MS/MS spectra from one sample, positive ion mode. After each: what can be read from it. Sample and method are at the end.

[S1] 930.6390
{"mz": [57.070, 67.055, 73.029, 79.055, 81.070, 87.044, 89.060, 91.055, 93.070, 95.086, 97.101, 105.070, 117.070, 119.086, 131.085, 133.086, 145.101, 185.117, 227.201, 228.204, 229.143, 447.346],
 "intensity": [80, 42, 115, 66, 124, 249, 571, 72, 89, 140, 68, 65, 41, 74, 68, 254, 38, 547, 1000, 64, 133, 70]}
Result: C46H92NO17+; most likely C46H88O17 as [M+NH4]+. No structure assigned. (p = 0.70). RT 458 s.
Possible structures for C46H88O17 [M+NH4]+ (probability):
  CCCCCCCCCCCC(=O)OCCOCCOCCOCCOCCOCCOCCOCCOCCOCCOCCOCCOC(=O)CCCCCCCCC(=O)O (in silico) (0.21)
  other (0.79)
Peak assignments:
  57.070: C4H9+
  67.055: C5H7+
  73.029: C3H5O2+
  79.055: C6H7+
  81.070: C6H9+
  87.044: C4H7O2+
  89.060: C4H9O2+
  91.055: C7H7+
  93.070: C7H9+
  95.086: C7H11+
  97.101: C7H13+
  105.070: C8H9+
  117.070: C9H9+
  119.086: C9H11+
  131.085: C10H11+
  185.117: C10H17O3+
  227.201: C14H27O2+
  447.346: C28H47O4+

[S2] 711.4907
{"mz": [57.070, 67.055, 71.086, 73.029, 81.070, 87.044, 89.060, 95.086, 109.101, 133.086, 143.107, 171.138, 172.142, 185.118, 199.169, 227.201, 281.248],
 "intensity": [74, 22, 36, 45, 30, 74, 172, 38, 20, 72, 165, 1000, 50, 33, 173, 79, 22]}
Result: Low-mass fragments fit 171.138 C10H19O2+, 143.107 C8H15O2+, 89.060 C4H9O2+, 87.044 C4H7O2+, 57.070 C4H9+. Often a marker: 89.060 (polyethylene glycol unit); isomers are possible. Ranked ion formulas (unconfirmed): C37H67N4O9+, score 0.17. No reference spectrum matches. RT 462 s.

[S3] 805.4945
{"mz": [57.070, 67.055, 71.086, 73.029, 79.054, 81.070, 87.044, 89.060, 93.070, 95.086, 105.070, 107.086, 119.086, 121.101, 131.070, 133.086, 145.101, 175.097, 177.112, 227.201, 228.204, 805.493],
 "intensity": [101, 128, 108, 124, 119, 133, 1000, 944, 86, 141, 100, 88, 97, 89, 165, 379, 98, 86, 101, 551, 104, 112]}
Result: C39H74NaO15+; most likely C39H74O15 as [M+Na]+. No structure assigned. This ion alone may not settle the call. (p = 0.83). RT 414 s.
Peak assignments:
  57.070: C4H9+
  67.055: C5H7+
  71.086: C5H11+
  73.029: C3H5O2+
  79.054: C6H7+
  81.070: C6H9+
  87.044: C4H7O2+
  89.060: C4H9O2+
  93.070: C7H9+
  95.086: C7H11+
  105.070: C8H9+
  107.086: C8H11+
  119.086: C9H11+
  121.101: C9H13+
  131.070: C6H11O3+
  145.101: C11H13+
  175.097: C8H15O4+
  227.201: C14H27O2+
  805.493: C39H74NaO15+ precursor

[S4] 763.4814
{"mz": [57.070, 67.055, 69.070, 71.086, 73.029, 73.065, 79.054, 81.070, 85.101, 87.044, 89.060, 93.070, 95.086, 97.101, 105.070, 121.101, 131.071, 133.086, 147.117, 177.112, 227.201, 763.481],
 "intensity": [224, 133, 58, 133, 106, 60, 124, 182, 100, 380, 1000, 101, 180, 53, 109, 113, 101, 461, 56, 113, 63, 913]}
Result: Low-mass fragments fit 147.117 C11H15+, 131.071 C6H11O3+, 121.101 C9H13+, 105.070 C8H9+, 97.101 C7H13+, 95.086 C7H11+, 93.070 C7H9+, 89.060 C4H9O2+, 87.044 C4H7O2+, 85.101 C6H13+, 81.070 C6H9+, 79.054 C6H7+, 73.065 C4H9O+, 73.029 C3H5O2+, 71.086 C5H11+, 69.070 C5H9+, 67.055 C5H7+, 57.070 C4H9+. Often a marker: 89.060 (polyethylene glycol unit); isomers are possible. Formula: undetermined. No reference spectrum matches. RT 471 s.

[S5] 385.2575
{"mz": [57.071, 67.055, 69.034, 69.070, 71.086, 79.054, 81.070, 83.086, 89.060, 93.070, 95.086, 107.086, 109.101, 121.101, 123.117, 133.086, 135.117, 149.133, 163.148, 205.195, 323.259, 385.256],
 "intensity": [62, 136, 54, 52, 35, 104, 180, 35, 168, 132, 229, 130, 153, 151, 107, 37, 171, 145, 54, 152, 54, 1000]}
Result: Losses from the precursor: C6H12O6 to 205.195. Ranked ion formulas (unconfirmed): C21H37O6+, score 0.63. The first would be C21H36O6 as [M+H]+. Under C21H37O6+: fragments: 323.259 C20H35O3+, 205.195 C15H25+, 163.148 C12H19+, 149.133 C11H17+, 135.117 C10H15+, 123.117 C9H15+, 121.101 C9H13+, 109.101 C8H13+, 107.086 C8H11+, 95.086 C7H11+, 93.070 C7H9+, 83.086 C6H11+, 81.070 C6H9+, 79.054 C6H7+, 71.086 C5H11+, 69.070 C5H9+, 69.034 C4H5O+, 67.055 C5H7+, 57.071 C4H9+. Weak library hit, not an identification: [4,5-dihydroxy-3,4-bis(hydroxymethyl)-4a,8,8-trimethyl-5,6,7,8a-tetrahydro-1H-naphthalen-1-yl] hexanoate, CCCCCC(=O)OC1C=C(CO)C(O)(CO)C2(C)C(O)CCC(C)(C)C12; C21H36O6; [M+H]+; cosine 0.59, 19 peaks. RT 412 s.

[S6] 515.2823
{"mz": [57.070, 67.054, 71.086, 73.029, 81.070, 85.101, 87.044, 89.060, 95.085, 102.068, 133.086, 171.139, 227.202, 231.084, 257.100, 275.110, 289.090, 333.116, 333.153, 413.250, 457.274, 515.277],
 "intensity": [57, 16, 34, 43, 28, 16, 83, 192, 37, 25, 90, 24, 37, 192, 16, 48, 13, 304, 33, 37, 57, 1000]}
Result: Low-mass fragments fit 171.139 C10H19O2+, 95.085 C7H11+, 89.060 C4H9O2+, 87.044 C4H7O2+, 85.101 C6H13+, 81.070 C6H9+, 73.029 C3H5O2+, 71.086 C5H11+, 67.054 C5H7+, 57.070 C4H9+. Often a marker: 89.060 (polyethylene glycol unit); isomers are possible. Formula: undetermined. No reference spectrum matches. RT 412 s.

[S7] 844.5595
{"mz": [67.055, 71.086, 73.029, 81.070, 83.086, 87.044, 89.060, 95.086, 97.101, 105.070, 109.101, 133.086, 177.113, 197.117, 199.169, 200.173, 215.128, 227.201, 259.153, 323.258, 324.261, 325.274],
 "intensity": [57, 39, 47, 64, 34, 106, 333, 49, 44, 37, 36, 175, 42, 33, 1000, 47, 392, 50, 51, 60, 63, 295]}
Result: Low-mass fragments fit 89.060 C4H9O2+, 87.044 C4H7O2+, 81.070 C6H9+, 67.055 C5H7+. Often a marker: 89.060 (polyethylene glycol unit); isomers are possible. Formula: undetermined. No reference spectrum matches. RT 412 s.

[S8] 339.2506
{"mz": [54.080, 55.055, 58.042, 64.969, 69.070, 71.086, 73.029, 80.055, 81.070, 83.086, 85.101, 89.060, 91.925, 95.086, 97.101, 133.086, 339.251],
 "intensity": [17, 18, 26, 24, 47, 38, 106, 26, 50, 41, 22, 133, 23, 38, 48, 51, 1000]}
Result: Low-mass fragments fit 97.101 C7H13+, 95.086 C7H11+, 89.060 C4H9O2+, 85.101 C6H13+, 83.086 C6H11+, 81.070 C6H9+, 73.029 C3H5O2+, 71.086 C5H11+, 69.070 C5H9+, 55.055 C4H7+. Often a marker: 89.060 (polyethylene glycol unit); isomers are possible. Ranked ion formulas (unconfirmed): C18H36NaO4+, score 0.21. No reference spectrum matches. RT 458 s.

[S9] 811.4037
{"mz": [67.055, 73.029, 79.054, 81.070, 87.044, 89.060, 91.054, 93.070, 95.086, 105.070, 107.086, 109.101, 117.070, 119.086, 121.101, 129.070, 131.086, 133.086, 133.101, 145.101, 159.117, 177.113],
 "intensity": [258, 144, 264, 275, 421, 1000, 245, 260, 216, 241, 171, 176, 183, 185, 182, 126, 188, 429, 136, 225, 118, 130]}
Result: Low-mass fragments fit 159.117 C12H15+, 145.101 C11H13+, 131.086 C10H11+, 129.070 C10H9+, 121.101 C9H13+, 119.086 C9H11+, 117.070 C9H9+, 109.101 C8H13+, 107.086 C8H11+, 105.070 C8H9+, 95.086 C7H11+, 93.070 C7H9+, 91.054 C7H7+, 89.060 C4H9O2+, 87.044 C4H7O2+, 81.070 C6H9+, 79.054 C6H7+, 73.029 C3H5O2+, 67.055 C5H7+. Often a marker: 91.054 (benzyl or tropylium), 89.060 (polyethylene glycol unit); isomers are possible. Formula: undetermined. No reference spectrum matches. RT 421 s.

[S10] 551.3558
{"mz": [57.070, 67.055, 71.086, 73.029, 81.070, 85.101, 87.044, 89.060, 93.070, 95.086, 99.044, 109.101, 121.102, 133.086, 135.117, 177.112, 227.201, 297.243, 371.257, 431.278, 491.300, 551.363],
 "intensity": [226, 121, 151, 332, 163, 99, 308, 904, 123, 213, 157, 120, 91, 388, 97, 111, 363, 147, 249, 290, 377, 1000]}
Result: Low-mass fragments fit 135.117 C10H15+, 121.102 C9H13+, 109.101 C8H13+, 99.044 C5H7O2+, 95.086 C7H11+, 93.070 C7H9+, 89.060 C4H9O2+, 87.044 C4H7O2+, 85.101 C6H13+, 81.070 C6H9+, 73.029 C3H5O2+, 71.086 C5H11+, 67.055 C5H7+, 57.070 C4H9+. Often a marker: 89.060 (polyethylene glycol unit); isomers are possible. Ranked ion formulas (unconfirmed): C29H52NaO8+, score 0.25. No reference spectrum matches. RT 416 s.

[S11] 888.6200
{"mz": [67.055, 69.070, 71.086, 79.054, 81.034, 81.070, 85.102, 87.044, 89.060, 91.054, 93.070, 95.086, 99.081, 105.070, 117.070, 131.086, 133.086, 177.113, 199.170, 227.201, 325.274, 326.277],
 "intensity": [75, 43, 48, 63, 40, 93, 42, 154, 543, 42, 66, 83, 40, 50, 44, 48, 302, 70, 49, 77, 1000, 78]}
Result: Low-mass fragments fit 95.086 C7H11+, 93.070 C7H9+, 89.060 C4H9O2+, 87.044 C4H7O2+, 81.070 C6H9+, 79.054 C6H7+, 67.055 C5H7+. Often a marker: 89.060 (polyethylene glycol unit); isomers are possible. Formula: undetermined. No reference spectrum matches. RT 416 s.

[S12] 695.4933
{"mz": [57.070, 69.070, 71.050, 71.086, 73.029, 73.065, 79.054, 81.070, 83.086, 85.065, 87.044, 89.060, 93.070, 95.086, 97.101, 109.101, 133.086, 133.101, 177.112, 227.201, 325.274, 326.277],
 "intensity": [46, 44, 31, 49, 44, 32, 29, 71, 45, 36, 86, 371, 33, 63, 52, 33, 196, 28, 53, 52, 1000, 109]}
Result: Best ion formula, uncertain: C36H71O12+. This ion alone may not settle the call. (p = 0.71). RT 419 s.
Peak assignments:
  57.070: C4H9+
  69.070: C5H9+
  71.086: C5H11+
  73.029: C3H5O2+
  81.070: C6H9+
  83.086: C6H11+
  87.044: C4H7O2+
  89.060: C4H9O2+
  95.086: C7H11+
  97.101: C7H13+
  227.201: C14H27O2+
  325.274: C20H37O3+

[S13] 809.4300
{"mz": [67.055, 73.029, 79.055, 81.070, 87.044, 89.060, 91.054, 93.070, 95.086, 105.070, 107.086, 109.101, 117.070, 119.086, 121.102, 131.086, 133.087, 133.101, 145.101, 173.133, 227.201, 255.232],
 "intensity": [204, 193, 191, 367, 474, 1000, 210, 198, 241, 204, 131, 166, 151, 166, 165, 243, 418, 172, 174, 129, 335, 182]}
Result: Low-mass fragments fit 173.133 C13H17+, 145.101 C11H13+, 131.086 C10H11+, 121.102 C9H13+, 119.086 C9H11+, 117.070 C9H9+, 109.101 C8H13+, 107.086 C8H11+, 105.070 C8H9+, 95.086 C7H11+, 93.070 C7H9+, 91.054 C7H7+, 89.060 C4H9O2+, 87.044 C4H7O2+, 81.070 C6H9+, 79.055 C6H7+, 73.029 C3H5O2+, 67.055 C5H7+. Often a marker: 91.054 (benzyl or tropylium), 89.060 (polyethylene glycol unit); isomers are possible. Formula: undetermined. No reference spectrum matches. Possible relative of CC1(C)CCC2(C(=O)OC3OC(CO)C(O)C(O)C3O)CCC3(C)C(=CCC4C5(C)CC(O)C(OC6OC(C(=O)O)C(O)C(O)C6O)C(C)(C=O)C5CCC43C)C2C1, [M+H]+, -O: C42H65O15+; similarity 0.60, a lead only. RT 426 s.

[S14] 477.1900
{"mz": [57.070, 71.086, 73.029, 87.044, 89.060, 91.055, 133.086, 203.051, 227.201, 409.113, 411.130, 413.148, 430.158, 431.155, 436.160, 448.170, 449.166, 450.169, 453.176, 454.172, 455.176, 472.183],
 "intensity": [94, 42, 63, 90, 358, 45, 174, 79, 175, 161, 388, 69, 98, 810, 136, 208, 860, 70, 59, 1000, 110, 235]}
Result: Low-mass fragments fit 89.060 C4H9O2+, 87.044 C4H7O2+, 73.029 C3H5O2+, 57.070 C4H9+. Often a marker: 89.060 (polyethylene glycol unit); isomers are possible. Formula: undetermined. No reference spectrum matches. RT 419 s.

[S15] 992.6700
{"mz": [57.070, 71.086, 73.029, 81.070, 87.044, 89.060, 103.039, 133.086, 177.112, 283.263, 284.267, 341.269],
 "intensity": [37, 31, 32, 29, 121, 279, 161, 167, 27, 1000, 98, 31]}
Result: Low-mass fragments fit 103.039 C4H7O3+, 89.060 C4H9O2+, 87.044 C4H7O2+. Often a marker: 89.060 (polyethylene glycol unit); isomers are possible. Formula: undetermined. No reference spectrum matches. RT 480 s.

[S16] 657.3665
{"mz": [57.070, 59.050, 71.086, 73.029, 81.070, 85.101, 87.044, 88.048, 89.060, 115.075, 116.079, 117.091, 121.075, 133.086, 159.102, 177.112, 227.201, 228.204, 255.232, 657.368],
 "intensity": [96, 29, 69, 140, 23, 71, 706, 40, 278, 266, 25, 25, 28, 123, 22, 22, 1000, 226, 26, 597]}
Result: Likely HO-PEG14-OH, OCCOCCOCCOCCOCCOCCOCCOCCOCCOCCOCCOCCOCCOCCO (C28H58O15, [M+Na]+). Class: Organooxygen compounds. This ion alone may not settle the call. (p = 0.77). RT 440 s.
Peak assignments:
  57.070: C4H9+
  71.086: C5H11+
  73.029: C3H5O2+
  85.101: C6H13+
  87.044: C4H7O2+
  89.060: C4H9O2+ from *CCOCCO
  115.075: C6H11O2+
  227.201: C14H27O2+
  657.368: C28H58NaO15+ precursor

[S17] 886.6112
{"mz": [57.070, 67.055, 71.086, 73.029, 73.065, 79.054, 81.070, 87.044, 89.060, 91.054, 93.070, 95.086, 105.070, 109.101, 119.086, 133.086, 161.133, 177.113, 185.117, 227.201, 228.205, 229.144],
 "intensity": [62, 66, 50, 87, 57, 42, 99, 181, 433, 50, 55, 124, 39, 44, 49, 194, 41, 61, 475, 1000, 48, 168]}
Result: Best ion formula, uncertain: C44H88NO16+. (p = 0.52). RT 460 s.
Possible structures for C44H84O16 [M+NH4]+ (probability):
  CCCCCCCCCCCC(=O)OCCOCCOCCOCCOCCOCCOCCOCCOCCOCCOCCOC(=O)CCCCCCCCC(=O)O (in silico) (0.12)
  other (0.88)
Peak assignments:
  57.070: C4H9+
  67.055: C5H7+
  71.086: C5H11+
  73.029: C3H5O2+
  73.065: C4H9O+
  79.054: C6H7+
  81.070: C6H9+
  87.044: C4H7O2+
  89.060: C4H9O2+
  91.054: C7H7+
  93.070: C7H9+
  95.086: C7H11+
  109.101: C8H13+
  119.086: C9H11+
  161.133: C12H17+
  185.117: C10H17O3+
  227.201: C14H27O2+
  229.144: C12H21O4+

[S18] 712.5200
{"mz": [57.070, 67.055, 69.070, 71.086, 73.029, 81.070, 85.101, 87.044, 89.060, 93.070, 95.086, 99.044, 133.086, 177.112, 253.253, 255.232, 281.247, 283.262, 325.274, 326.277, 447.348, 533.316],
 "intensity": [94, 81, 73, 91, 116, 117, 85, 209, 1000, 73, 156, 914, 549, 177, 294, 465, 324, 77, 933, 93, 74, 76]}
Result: Best ion formula, uncertain: C36H74NO12+. This ion alone may not settle the call. (p = 0.60). RT 454 s.
Peak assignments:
  57.070: C4H9+
  67.055: C5H7+
  69.070: C5H9+
  71.086: C5H11+
  73.029: C3H5O2+
  81.070: C6H9+
  85.101: C6H13+
  87.044: C4H7O2+
  89.060: C4H9O2+
  93.070: C7H9+
  95.086: C7H11+
  99.044: C5H7O2+
  253.253: C17H33O+
  255.232: C16H31O2+
  281.247: C18H33O2+
  283.262: C18H35O2+
  325.274: C20H37O3+

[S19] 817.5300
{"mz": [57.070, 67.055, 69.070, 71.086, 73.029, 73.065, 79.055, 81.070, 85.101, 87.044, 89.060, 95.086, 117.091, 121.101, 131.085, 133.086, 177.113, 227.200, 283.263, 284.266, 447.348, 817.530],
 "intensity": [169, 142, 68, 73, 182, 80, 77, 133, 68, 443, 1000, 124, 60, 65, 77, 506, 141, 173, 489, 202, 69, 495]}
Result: Low-mass fragments fit 131.085 C10H11+, 121.101 C9H13+, 117.091 C6H13O2+, 95.086 C7H11+, 89.060 C4H9O2+, 87.044 C4H7O2+, 85.101 C6H13+, 81.070 C6H9+, 79.055 C6H7+, 73.065 C4H9O+, 73.029 C3H5O2+, 71.086 C5H11+, 69.070 C5H9+, 67.055 C5H7+, 57.070 C4H9+. Often a marker: 89.060 (polyethylene glycol unit); isomers are possible. Formula: undetermined. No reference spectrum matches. RT 480 s.

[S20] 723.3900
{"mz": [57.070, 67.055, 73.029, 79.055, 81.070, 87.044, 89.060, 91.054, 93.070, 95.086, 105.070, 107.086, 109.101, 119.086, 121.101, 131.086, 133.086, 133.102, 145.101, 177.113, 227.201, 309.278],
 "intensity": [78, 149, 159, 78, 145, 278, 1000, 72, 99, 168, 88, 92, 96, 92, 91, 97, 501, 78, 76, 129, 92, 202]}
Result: Low-mass fragments fit 145.101 C11H13+, 131.086 C10H11+, 121.101 C9H13+, 119.086 C9H11+, 109.101 C8H13+, 107.086 C8H11+, 105.070 C8H9+, 95.086 C7H11+, 93.070 C7H9+, 91.054 C7H7+, 89.060 C4H9O2+, 87.044 C4H7O2+, 81.070 C6H9+, 79.055 C6H7+, 73.029 C3H5O2+, 67.055 C5H7+, 57.070 C4H9+. Often a marker: 89.060 (polyethylene glycol unit); isomers are possible. Formula: undetermined. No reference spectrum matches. RT 425 s.

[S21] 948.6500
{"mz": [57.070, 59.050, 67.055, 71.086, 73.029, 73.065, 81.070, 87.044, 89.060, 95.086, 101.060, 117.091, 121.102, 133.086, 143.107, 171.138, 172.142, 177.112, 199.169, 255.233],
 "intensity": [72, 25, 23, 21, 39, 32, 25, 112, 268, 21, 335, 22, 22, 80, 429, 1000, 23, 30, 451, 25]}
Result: Low-mass fragments fit 171.138 C10H19O2+, 143.107 C8H15O2+, 101.060 C5H9O2+, 89.060 C4H9O2+, 87.044 C4H7O2+, 57.070 C4H9+. Often a marker: 89.060 (polyethylene glycol unit); isomers are possible. Formula: undetermined. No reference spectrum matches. RT 449 s.

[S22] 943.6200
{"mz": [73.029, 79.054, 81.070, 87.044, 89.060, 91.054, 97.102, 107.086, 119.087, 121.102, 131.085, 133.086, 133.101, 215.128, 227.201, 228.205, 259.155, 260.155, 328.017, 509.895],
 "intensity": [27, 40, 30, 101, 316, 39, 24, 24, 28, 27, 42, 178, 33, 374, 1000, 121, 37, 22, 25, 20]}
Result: Low-mass fragments fit 89.060 C4H9O2+, 87.044 C4H7O2+. Often a marker: 89.060 (polyethylene glycol unit); isomers are possible. Formula: undetermined. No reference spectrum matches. RT 446 s.

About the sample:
Instrument: Q Exactive
Study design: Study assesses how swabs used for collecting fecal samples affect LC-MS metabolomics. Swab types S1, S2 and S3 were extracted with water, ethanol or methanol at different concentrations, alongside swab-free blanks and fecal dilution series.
Run type: blank
Method: C18 RP-UHPLC Q Exactive positive
Data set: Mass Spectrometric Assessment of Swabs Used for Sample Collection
